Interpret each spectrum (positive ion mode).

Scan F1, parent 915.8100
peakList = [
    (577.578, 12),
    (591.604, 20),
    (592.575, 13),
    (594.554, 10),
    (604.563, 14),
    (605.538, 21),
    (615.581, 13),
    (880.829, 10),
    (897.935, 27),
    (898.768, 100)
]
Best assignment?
Ion formula probably C57H107N2O6+. This ion alone may not settle the call. Retention time: 1654 s.

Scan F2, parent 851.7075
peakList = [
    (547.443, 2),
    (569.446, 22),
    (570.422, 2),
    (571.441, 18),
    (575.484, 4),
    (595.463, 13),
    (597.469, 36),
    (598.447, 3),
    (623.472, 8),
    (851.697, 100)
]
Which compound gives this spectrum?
Ion formula C53H96NaO6+; adduct and structure open. This scan alone may not settle the call. Retention time: 1628 s.

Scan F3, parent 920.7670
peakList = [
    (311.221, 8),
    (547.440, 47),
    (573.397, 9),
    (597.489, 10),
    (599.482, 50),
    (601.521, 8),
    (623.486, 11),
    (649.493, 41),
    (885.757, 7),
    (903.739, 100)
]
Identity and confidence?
Ion formula C59H102NO6+; adduct and structure open. Retention time: 1594 s.

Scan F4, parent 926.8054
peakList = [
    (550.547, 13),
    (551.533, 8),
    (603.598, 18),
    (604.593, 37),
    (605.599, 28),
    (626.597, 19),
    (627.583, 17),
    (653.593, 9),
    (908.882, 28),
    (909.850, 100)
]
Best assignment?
Ion formula C59H106NO6+; adduct and structure open. What was isolated is the M+2 isotope of that ion. Retention time: 1643 s.

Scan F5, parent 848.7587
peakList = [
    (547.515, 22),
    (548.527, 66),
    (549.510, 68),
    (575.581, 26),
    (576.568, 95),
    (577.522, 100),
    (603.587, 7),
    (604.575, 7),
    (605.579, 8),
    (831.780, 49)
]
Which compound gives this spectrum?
Ion formula probably C53H100NO6+. What was isolated is the M+2 isotope of that ion. Retention time: 1621 s.

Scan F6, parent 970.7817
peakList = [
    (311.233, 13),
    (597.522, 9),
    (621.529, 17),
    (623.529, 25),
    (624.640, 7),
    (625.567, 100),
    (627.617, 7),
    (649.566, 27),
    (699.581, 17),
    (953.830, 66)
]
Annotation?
Ion formula probably C63H104NO6+. Retention time: 1590 s.

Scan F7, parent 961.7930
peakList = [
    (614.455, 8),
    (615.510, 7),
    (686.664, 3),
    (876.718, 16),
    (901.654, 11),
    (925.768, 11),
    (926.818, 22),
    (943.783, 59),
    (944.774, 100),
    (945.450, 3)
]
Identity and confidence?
Ion formula C61H105N2O6+; adduct and structure open. This ion alone may not settle the call. Retention time: 1602 s.

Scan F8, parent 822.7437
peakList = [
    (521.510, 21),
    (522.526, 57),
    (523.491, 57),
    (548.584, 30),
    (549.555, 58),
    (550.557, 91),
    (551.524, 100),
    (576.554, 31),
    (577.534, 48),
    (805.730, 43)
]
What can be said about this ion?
Ion formula C51H98NO6+; adduct and structure open. What was isolated is the M+2 isotope of that ion. Retention time: 1620 s.

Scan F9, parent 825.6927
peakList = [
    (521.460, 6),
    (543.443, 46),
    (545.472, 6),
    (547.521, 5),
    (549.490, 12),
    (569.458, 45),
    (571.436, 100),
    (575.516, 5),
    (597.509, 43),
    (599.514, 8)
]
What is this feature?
Ion formula probably C51H94NaO6+. Retention time: 1623 s.

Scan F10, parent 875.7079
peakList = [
    (549.555, 11),
    (569.543, 13),
    (571.545, 100, "C39H71O2+"),
    (572.505, 12),
    (593.530, 40, "C41H69O2+"),
    (597.549, 9),
    (619.556, 60),
    (621.556, 59, "C41H74NaO2+"),
    (622.602, 8),
    (647.571, 36, "C43H76NaO2+")
]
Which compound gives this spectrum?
Ion formula probably C55H96NaO6+. Retention time: 1617 s.

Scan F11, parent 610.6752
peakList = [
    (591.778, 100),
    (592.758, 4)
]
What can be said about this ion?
Ion formula probably C41H86NO+. What was isolated is the M+2 isotope of that ion. Retention time: 1611 s.

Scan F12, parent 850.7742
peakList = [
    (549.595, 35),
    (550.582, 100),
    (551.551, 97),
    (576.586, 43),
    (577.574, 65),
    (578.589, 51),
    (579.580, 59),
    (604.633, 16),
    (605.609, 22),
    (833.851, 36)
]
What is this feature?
Ion formula probably C53H102NO6+. What was isolated is the M+2 isotope of that ion. Retention time: 1649 s.

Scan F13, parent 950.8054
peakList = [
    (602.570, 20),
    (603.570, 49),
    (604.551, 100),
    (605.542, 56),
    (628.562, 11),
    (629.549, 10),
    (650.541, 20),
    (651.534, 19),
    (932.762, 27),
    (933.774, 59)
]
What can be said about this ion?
Ion formula probably C61H106NO6+. What was isolated is the M+2 isotope of that ion. Retention time: 1632 s.

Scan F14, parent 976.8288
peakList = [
    (339.279, 11),
    (601.556, 15, "C40H73O3+"),
    (603.544, 67),
    (627.533, 7, "C41H71O4+"),
    (653.573, 5),
    (677.575, 55, "C45H75NO3+•"),
    (679.671, 7),
    (705.603, 5, "C44H81O6+"),
    (941.797, 6, "C63H105O5+ loss of H2O + NH3"),
    (959.836, 100)
]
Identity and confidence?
Ion formula probably C63H110NO6+. Retention time: 1650 s.

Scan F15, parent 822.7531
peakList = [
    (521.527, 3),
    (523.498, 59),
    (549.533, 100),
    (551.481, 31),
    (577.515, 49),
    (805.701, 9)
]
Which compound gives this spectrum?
Ion formula probably C51H100NO6+. Retention time: 1648 s.

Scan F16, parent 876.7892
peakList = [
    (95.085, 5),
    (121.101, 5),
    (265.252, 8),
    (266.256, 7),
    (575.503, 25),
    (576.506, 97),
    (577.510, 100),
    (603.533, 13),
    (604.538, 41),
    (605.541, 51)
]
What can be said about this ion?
Ion formula probably C55H104NO6+. What was isolated is the M+2 isotope of that ion. Retention time: 1649 s.

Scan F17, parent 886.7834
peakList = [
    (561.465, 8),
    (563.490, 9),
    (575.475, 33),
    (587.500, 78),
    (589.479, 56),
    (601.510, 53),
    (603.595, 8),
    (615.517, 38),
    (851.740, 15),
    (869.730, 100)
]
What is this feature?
Ion formula probably C56H104NO6+. This scan alone may not settle the call. Retention time: 1641 s.

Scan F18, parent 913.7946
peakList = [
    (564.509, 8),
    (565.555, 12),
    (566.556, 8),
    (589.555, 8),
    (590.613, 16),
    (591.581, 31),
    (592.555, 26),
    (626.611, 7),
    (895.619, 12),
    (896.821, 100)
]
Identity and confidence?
Ion formula C57H105N2O6+; adduct and structure open. This ion alone may not settle the call. Retention time: 1632 s.

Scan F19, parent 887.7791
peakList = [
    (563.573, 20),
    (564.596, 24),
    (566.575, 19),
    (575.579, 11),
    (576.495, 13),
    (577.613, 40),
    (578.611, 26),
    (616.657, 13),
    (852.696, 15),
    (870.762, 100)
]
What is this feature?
Ion formula probably C55H103N2O6+. This ion alone may not settle the call. Retention time: 1625 s.

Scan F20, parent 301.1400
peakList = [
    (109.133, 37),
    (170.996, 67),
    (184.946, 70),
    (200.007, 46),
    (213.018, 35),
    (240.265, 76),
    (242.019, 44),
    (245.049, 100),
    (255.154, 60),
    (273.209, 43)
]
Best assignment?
Ion formula probably C16H22NaO4+. This scan alone may not settle the call. Retention time: 1597 s.

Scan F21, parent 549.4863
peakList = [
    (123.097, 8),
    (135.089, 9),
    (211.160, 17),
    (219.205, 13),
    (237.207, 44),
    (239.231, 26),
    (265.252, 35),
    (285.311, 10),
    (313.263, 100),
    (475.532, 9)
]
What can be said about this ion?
Ion formula probably C35H65O4+. Some main peaks are unassigned, so the spectrum may be mixed. Retention time: 1654 s.

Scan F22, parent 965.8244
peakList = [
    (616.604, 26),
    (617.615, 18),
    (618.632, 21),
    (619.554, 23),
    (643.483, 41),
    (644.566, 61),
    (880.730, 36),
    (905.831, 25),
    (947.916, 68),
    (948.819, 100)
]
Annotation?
Ion formula probably C61H109N2O6+. This ion alone may not settle the call. Retention time: 1645 s.

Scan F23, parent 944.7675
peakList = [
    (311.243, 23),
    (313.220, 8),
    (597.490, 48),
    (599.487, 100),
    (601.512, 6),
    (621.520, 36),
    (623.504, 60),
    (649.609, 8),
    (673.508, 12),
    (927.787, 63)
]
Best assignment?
Ion formula C61H102NO6+; adduct and structure open. Retention time: 1594 s.

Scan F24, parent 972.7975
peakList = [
    (311.238, 9),
    (599.541, 12),
    (623.583, 14),
    (625.590, 54, "C43H77O2+"),
    (627.608, 71, "C43H79O2+"),
    (649.585, 21),
    (651.608, 54, "C45H79O2+"),
    (673.574, 13, "C43H77O5+"),
    (701.651, 11),
    (955.859, 100)
]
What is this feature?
Ion formula C63H106NO6+; adduct and structure open. This scan alone may not settle the call. Retention time: 1611 s.

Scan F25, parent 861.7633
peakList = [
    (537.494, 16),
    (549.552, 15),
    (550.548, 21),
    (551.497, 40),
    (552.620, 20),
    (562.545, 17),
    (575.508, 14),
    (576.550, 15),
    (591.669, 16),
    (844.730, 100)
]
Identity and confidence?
Ion formula C53H101N2O6+; adduct and structure open. This ion alone may not settle the call. Retention time: 1623 s.

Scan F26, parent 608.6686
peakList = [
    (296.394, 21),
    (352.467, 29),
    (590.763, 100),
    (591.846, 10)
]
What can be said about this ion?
Reads as inorganic or metal-containing ion. This scan alone may not settle the call. Retention time: 1605 s.

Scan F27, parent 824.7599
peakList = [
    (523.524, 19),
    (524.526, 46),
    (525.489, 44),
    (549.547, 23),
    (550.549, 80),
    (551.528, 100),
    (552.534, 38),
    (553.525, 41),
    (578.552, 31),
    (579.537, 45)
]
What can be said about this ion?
Ion formula probably C51H100NO6+. What was isolated is the M+2 isotope of that ion. Retention time: 1652 s.

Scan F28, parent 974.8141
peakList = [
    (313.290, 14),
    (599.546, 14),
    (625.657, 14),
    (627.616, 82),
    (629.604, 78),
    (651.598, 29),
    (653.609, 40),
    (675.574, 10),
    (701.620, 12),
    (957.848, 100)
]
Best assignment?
Ion formula probably C63H108NO6+. Retention time: 1641 s.

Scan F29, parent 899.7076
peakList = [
    (351.218, 20),
    (549.499, 12, "C37H66NaO+"),
    (569.475, 12),
    (571.489, 100, "C41H63O+"),
    (572.454, 13, "C38H61NaO2+•"),
    (595.431, 11, "C36H60NaO5+"),
    (617.483, 37),
    (643.520, 54),
    (645.503, 52),
    (671.538, 34)
]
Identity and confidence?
Ion formula probably C57H96NaO6+. Retention time: 1602 s.

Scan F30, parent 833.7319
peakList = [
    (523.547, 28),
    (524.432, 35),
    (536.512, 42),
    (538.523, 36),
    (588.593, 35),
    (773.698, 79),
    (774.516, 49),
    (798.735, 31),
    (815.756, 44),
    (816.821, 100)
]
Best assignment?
Ion formula probably C51H97N2O6+. This ion alone may not settle the call. Retention time: 1590 s.

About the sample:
Organism: Homo sapiens
Acquired on: LTQ Orbitrap Velos
Time: 24 h post infection
Material: cultured cells (lipid extract)
Method: positive ion mode lipidomics, LC-MS/MS
Strain: Huh7 cell line
Treatment: Zika virus infection
Dataset: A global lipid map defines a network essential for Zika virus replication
